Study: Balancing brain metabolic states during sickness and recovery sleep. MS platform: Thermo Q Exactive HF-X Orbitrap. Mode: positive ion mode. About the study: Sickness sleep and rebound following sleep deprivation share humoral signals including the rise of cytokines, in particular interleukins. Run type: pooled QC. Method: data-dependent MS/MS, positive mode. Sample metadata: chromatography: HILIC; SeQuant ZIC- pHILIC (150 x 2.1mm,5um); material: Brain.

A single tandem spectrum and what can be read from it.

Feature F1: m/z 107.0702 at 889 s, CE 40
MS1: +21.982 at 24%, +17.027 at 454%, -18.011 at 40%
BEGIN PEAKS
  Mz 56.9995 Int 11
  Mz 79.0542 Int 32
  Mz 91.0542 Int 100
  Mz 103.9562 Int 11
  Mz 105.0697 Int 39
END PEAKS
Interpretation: The ion is C4H11O3+. A better scan would help confirm this. Much of the strong signal is not assigned to this ion.
